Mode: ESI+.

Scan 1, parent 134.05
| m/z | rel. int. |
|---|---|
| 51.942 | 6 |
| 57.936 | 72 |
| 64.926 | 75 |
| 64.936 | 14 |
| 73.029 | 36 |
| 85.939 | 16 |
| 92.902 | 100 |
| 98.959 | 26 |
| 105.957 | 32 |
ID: Reads as inorganic or metal-containing ion. Confidence 0.80. It comes off at 1057 s.

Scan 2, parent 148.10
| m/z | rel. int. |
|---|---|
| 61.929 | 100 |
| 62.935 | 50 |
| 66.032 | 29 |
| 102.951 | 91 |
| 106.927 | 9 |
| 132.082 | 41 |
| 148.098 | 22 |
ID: Reads as inorganic or metal-containing ion. A better scan would help confirm this. Confidence 0.78. It comes off at 1058 s.

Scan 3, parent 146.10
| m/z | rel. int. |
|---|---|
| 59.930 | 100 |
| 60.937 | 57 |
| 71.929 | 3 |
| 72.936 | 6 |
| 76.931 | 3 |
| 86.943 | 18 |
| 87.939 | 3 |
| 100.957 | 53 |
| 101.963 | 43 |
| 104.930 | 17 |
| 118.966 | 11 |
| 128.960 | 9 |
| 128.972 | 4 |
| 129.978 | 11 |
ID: Reads as inorganic or metal-containing ion. Confidence 0.80. It comes off at 1058 s.

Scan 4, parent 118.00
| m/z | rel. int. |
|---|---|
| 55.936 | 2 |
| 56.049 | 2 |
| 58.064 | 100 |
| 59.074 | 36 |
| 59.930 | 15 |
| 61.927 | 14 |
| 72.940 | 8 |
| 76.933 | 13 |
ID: Reads as inorganic or metal-containing ion. A better scan would help confirm this. Confidence 0.78. It comes off at 1058 s.

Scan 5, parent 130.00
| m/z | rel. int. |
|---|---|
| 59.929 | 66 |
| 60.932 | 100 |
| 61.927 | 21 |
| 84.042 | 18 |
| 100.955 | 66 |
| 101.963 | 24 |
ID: Reads as inorganic or metal-containing ion. Confidence 0.80. It comes off at 1059 s.

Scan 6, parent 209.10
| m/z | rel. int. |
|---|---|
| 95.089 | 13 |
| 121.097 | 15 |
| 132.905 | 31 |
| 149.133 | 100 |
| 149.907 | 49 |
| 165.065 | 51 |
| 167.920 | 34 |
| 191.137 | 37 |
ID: Reads as inorganic or metal-containing ion. A better scan would help confirm this. Confidence 0.78. It comes off at 1059 s.

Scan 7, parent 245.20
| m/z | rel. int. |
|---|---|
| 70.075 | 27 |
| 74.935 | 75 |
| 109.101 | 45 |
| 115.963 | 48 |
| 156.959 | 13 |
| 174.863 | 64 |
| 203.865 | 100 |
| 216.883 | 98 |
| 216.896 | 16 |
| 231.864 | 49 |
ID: Reads as inorganic or metal-containing ion. A better scan would help confirm this. Confidence 0.78. It comes off at 1059 s.

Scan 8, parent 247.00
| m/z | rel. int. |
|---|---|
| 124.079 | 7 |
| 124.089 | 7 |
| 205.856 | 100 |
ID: Reads as inorganic or metal-containing ion. A better scan would help confirm this. Confidence 0.78. It comes off at 1059 s.

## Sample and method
Organism or sample type: Mus musculus
Acquired on: ABI Sciex 5600 TripleTOF
Material: serum
Genotype: Ahr heterozygous (Ahr+/-)
Treatment: none (chow diet)
This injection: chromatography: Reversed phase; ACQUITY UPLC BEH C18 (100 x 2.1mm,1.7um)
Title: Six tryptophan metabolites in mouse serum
